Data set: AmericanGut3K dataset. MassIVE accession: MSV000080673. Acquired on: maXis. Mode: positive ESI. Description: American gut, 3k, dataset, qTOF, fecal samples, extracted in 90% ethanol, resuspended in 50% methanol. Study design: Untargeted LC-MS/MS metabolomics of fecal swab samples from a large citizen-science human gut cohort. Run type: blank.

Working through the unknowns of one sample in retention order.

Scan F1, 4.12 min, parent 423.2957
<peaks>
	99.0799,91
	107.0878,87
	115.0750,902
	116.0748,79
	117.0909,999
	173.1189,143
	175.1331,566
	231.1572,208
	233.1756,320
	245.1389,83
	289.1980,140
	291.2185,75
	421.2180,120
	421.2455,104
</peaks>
Best ion formula, uncertain: C21H43O8+. (p = 0.60).
Peak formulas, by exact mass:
99.0799 C6H11O+
115.0750 C6H11O2+
117.0909 C6H13O2+
175.1331 C9H19O3+
231.1572 C12H23O4+
233.1756 C12H25O4+

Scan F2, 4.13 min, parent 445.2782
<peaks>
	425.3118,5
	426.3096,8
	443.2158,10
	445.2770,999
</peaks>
Best ion formula, uncertain: C21H42NaO8+. This ion alone may not settle the call.

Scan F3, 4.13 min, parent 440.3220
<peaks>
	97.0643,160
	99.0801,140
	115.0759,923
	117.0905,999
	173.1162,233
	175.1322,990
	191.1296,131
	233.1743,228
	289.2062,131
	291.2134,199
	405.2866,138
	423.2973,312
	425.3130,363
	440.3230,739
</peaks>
Best ion formula, uncertain: C21H46NO8+. (p = 0.58).
Peak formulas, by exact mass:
97.0643 C6H9O+
99.0801 C6H11O+
115.0759 C6H11O2+
117.0905 C6H13O2+
173.1162 C9H17O3+
175.1322 C9H19O3+
191.1296 C12H17NO+•
233.1743 C12H25O4+
440.3230 C21H46NO8+ precursor
